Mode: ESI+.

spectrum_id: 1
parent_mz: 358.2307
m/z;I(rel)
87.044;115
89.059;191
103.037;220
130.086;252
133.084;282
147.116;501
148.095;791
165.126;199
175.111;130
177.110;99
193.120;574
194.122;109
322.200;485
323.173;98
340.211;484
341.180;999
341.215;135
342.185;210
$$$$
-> Fragments with one fitting formula: 148.095 C6H14NO3+, 147.116 C11H15+, 130.086 C6H12NO2+, 103.037 C4H7O3+, 89.059 C4H9O2+, 87.044 C4H7O2+. Often a marker: 89.059 (polyethylene glycol unit); isomers are possible. RT = 162 s

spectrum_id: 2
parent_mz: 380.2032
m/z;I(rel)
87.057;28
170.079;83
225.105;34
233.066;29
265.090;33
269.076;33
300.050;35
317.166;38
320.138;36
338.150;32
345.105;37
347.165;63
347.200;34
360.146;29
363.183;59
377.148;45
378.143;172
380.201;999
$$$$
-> Unassigned. RT = 162 s

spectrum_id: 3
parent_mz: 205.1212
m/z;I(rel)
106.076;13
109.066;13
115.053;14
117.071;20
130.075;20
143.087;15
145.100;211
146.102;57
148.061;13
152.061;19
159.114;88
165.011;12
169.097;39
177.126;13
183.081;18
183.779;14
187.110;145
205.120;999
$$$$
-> Tentative composition C13H17O2+. Estimated probability 0.82. RT = 179 s.
Annotated peaks: 115.053 C9H7+; 145.100 C11H13+; 177.126 C12H17O+; 187.110 C13H15O+; 205.120 precursor

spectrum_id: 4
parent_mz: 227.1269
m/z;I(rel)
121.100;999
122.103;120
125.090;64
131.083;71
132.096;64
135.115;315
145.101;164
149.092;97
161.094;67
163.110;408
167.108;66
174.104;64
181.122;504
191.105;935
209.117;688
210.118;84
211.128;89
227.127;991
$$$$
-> Ion C12H19O4+, likely [M+H]+ of C12H18O4; structure open. This scan alone may not settle the call. Estimated probability 0.73. RT = 179 s.
Annotated peaks: 121.100 C9H13+; 135.115 C10H15+; 145.101 C11H13+; 161.094 C11H13O+; 163.110 C11H15O+; 191.105 C12H15O2+; 227.127 precursor

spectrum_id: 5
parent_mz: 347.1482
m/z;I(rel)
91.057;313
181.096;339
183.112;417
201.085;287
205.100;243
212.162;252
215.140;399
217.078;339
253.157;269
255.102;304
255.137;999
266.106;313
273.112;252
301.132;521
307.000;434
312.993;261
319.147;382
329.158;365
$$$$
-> Ion C19H23O6+, likely [M+H]+ of C19H22O6; structure open. RT = 184 s

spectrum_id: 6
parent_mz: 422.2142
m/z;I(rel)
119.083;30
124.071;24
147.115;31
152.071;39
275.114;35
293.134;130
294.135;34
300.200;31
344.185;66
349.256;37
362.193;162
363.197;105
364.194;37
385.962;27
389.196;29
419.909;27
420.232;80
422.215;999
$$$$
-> Fragments with one fitting formula: 147.115 C11H15+. RT = 187 s

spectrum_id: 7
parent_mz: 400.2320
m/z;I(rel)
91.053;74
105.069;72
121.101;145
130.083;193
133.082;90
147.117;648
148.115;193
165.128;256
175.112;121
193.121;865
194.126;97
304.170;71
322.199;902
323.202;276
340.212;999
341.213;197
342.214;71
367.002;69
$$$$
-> Tentative composition C20H34NO7+. This scan alone may not settle the call. RT = 188 s

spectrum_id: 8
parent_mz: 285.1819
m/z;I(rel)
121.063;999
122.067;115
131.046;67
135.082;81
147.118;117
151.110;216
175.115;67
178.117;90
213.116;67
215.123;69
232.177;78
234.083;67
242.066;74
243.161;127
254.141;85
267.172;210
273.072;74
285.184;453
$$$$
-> Tentative formulas, best first: C14H25N2O4+ 0.21. RT = 277 s

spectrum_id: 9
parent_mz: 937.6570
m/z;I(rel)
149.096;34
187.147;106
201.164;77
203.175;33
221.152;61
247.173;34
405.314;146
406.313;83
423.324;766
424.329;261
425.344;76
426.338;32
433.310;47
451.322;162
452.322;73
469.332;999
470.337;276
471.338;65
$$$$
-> Tentative composition C60H89O8+. Estimated probability 0.70. RT = 348 s.
Annotated peaks: 187.147 C14H19+; 221.152 C14H21O2+; 405.314 C29H41O+; 423.324 C29H43O2+; 433.310 C23H45O7+; 451.322 C23H47O8+

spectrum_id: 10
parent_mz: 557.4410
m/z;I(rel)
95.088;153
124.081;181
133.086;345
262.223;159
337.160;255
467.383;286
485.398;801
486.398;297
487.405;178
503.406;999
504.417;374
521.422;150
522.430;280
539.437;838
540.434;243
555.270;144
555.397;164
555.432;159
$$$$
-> Precursor loses 3 H2O to 503.406. Fragments with one fitting formula: 133.086 C6H13O3+. Often a marker: 133.086 (polyethylene glycol unit); isomers are possible. RT = 356 s

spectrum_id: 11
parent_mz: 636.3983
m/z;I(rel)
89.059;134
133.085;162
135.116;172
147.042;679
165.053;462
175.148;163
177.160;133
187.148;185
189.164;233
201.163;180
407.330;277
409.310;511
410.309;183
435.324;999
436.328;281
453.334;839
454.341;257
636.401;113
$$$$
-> Fragments with one fitting formula: 135.116 C10H15+, 89.059 C4H9O2+. RT = 370 s

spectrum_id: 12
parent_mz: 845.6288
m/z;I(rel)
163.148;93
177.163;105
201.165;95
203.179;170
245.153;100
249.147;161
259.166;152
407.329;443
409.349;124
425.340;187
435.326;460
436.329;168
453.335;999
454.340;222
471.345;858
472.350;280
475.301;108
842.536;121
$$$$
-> Tentative composition C54H85O7+. Estimated probability 0.59. RT = 387 s.
Annotated peaks: 177.163 C13H21+; 245.153 C16H21O2+; 249.147 C15H21O3+; 259.166 C17H23O2+; 407.329 C29H43O+; 425.340 C29H45O2+; 435.326 C23H47O7+; 453.335 C30H45O3+; 471.345 C30H47O4+; 475.301 C28H43O6+

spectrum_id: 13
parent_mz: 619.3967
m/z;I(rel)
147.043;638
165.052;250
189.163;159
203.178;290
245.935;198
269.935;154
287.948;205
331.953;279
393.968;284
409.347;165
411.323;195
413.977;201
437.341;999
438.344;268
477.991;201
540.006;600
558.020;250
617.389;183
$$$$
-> Tentative composition C39H55O6+. This scan alone may not settle the call. Some main peaks are unassigned, so the spectrum may be mixed. RT = 407 s

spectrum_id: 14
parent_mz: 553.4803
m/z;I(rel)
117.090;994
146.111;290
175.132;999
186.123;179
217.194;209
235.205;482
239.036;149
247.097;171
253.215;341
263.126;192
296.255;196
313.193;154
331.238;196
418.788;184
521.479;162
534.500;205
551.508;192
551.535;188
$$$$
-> Fragments with one fitting formula: 117.090 C6H13O2+. RT = 528 s

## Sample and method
Organism or sample type: Homo sapiens
Acquired on: maXis impact HD
Sample: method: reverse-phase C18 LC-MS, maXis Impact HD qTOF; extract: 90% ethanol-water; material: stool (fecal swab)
Dataset: American Gut Phase 1 - Metabolomics
